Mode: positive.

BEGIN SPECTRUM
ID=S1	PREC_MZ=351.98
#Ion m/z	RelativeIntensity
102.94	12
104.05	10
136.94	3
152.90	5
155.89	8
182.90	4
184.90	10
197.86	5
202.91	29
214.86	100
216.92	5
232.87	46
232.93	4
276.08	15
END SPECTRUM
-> Likely inorganic or metal-containing ion. Confidence 0.65. Retention 786 s.

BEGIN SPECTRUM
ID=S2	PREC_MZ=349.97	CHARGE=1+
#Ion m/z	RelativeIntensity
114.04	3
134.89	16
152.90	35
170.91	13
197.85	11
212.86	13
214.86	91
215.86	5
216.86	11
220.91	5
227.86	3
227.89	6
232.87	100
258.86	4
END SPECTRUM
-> Likely inorganic or metal-containing ion. Confidence 0.80. Retention 374 s.

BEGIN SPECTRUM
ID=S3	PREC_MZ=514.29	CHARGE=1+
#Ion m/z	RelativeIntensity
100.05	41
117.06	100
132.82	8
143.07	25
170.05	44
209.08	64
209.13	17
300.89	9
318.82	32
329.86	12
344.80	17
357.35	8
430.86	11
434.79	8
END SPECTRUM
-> Tentative composition C22H44NO12+. Retention 379 s.

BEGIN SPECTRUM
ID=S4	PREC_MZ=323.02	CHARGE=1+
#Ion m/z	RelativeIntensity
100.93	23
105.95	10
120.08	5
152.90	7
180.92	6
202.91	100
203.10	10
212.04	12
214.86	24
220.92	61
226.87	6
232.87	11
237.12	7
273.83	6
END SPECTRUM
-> Likely inorganic or metal-containing ion. Confidence 0.65. Retention 278 s.

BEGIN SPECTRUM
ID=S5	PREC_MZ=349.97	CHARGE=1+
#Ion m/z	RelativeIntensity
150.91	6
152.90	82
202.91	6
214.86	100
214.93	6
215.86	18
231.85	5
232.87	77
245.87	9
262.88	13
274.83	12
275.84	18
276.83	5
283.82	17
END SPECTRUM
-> Likely inorganic or metal-containing ion. Confidence 0.80. Retention 290 s.

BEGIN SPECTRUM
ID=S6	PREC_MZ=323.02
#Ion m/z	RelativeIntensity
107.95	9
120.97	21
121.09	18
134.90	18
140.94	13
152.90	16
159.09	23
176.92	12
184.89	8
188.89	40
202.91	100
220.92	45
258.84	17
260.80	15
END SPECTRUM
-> Likely inorganic or metal-containing ion. Confidence 0.65. Retention 368 s.

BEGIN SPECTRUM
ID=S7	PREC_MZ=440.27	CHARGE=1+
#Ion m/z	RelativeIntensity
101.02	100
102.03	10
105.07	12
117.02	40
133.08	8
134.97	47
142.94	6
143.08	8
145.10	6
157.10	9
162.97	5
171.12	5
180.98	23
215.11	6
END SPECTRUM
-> Tentative composition C20H42NO7S+. Retention 2097 s.

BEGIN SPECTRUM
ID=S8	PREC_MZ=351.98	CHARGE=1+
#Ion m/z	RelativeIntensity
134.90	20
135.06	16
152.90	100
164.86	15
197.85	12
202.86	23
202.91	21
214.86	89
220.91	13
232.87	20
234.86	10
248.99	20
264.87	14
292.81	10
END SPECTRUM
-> Likely inorganic or metal-containing ion. Confidence 0.65. Retention 608 s.

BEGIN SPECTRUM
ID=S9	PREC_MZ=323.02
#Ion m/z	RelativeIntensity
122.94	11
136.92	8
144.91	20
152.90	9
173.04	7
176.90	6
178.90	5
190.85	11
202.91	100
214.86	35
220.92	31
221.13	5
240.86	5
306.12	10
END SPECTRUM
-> Likely inorganic or metal-containing ion. Confidence 0.65. Retention 413 s.

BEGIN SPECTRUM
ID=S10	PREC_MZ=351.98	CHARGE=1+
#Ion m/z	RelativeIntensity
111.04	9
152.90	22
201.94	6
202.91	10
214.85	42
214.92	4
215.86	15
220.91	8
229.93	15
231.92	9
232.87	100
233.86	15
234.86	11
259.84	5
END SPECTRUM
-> Likely inorganic or metal-containing ion. Confidence 0.65. Retention 532 s.

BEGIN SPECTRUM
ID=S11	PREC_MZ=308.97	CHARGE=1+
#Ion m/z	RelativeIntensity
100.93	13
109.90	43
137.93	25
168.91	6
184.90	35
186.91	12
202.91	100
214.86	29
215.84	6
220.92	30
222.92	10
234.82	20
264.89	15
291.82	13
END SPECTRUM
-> Likely inorganic or metal-containing ion. Confidence 0.65. Retention 380 s.

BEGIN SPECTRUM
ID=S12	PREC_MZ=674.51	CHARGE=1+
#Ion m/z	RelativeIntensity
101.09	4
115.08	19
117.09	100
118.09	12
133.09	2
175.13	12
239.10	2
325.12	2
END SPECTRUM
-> [M+NH4]+ of C33H68O12; best candidate, uncertain: PPG (11), CC(O)COC(C)COC(C)COC(C)COC(C)COC(C)COC(C)COC(C)COC(C)COC(C)COC(C)CO. Likely class: Organooxygen compounds. Confidence 0.67. Retention 2069 s.
Candidates for C33H68O12 [M+NH4]+, with the chance of each: PPG (11), CC(O)COC(C)COC(C)COC(C)COC(C)COC(C)COC(C)COC(C)COC(C)COC(C)COC(C)CO: 0.67; not listed: 0.33

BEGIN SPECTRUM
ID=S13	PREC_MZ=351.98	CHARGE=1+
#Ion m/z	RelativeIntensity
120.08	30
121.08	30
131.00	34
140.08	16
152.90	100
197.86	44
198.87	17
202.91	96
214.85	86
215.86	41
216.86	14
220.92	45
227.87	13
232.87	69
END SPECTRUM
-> Likely inorganic or metal-containing ion. Confidence 0.80. Retention 323 s.

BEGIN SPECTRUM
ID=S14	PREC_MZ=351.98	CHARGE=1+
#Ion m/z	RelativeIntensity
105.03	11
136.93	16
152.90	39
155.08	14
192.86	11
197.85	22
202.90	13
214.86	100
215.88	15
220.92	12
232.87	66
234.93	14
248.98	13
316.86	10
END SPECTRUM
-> Likely inorganic or metal-containing ion. Confidence 0.80. Retention 484 s.

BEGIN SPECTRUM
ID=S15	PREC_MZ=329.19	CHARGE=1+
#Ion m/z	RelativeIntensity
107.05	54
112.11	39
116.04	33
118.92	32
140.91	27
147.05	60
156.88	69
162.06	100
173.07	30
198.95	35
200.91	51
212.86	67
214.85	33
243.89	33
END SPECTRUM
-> Tentative composition C19H25N2O3+. Retention 547 s.

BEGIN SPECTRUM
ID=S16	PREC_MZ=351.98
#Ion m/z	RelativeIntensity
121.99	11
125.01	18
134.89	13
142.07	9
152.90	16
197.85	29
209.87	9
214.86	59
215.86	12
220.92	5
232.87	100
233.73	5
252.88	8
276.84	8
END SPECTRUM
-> Likely inorganic or metal-containing ion. Confidence 0.65. Retention 654 s.

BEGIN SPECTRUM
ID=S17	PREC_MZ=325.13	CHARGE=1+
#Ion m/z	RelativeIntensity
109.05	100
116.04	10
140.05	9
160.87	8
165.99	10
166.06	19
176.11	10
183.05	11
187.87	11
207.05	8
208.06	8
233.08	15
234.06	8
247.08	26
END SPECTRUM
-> Ion C19H18FN2O2+, likely [M+H]+ of C19H17FN2O2; structure open. This scan alone may not settle the call. Confidence 0.75. Retention 1010 s.

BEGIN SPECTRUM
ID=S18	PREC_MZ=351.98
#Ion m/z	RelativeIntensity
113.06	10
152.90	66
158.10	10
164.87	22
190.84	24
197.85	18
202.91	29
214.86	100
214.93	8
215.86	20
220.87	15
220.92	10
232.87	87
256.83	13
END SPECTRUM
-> Likely inorganic or metal-containing ion. Confidence 0.80. Retention 699 s.

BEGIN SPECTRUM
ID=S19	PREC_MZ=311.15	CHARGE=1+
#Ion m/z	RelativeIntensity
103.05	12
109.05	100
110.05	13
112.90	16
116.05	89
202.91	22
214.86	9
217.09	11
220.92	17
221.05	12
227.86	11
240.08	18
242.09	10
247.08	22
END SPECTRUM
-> Tentative composition C19H20FN2O+. Retention 967 s.

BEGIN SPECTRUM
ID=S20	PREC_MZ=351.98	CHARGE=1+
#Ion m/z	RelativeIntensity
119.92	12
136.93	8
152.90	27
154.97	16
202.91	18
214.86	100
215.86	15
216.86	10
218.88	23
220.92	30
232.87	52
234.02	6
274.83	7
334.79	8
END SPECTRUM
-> Likely inorganic or metal-containing ion. Confidence 0.80. Retention 284 s.

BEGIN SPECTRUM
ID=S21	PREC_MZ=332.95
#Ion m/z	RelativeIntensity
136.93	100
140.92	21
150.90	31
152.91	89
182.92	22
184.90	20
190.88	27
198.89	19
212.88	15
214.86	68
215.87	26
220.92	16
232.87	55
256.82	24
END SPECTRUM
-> Likely inorganic or metal-containing ion. Confidence 0.65. Retention 293 s.

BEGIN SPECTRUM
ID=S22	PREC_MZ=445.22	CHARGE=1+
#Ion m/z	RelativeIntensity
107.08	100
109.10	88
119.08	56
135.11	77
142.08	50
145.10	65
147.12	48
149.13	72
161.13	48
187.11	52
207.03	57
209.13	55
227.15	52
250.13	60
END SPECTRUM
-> Tentative composition C25H33O7+. This scan alone may not settle the call. Retention 2088 s.

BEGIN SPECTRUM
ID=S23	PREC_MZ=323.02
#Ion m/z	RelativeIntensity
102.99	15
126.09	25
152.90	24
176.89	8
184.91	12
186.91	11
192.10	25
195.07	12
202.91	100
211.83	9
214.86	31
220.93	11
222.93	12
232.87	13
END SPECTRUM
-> Likely inorganic or metal-containing ion. Confidence 0.65. Retention 475 s.

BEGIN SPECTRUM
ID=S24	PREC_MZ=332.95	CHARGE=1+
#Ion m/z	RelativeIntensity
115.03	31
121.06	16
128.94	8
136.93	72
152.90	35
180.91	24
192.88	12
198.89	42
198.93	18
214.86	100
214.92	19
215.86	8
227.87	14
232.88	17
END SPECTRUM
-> Likely inorganic or metal-containing ion. Confidence 0.65. Retention 389 s.

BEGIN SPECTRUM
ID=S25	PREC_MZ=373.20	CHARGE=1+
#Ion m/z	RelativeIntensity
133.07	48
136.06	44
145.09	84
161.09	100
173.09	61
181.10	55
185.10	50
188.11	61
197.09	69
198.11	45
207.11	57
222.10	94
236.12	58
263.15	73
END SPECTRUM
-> Tentative composition C22H29O5+. This scan alone may not settle the call. Retention 1233 s.

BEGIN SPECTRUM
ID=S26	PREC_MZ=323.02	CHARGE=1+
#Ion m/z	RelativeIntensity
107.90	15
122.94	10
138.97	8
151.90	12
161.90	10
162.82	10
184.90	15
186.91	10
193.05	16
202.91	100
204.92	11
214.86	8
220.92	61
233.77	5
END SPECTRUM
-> Likely inorganic or metal-containing ion. Confidence 0.65. Retention 326 s.

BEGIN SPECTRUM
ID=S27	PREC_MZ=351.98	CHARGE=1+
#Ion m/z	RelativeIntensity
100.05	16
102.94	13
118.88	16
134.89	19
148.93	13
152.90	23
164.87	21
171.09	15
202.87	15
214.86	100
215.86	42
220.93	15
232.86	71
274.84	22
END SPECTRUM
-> Likely inorganic or metal-containing ion. Confidence 0.65. Retention 560 s.

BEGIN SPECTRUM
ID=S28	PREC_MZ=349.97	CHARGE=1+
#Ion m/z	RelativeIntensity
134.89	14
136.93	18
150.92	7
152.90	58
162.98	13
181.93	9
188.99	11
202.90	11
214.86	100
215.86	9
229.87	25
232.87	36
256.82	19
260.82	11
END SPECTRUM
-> Likely inorganic or metal-containing ion. Confidence 0.65. Retention 424 s.

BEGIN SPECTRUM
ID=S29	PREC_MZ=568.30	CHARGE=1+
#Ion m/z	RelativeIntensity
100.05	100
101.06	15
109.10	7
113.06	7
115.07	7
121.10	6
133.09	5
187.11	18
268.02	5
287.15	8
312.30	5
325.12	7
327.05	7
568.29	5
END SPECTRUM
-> Tentative composition C25H46NO13+. The call may need more than this one scan. Retention 2076 s.

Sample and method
Sample origin: Homo sapiens
Mass spectrometer: 6530 QTOF
Sample: time: 3 h
Project: sildenafil human invitro metabolites as time
Accession: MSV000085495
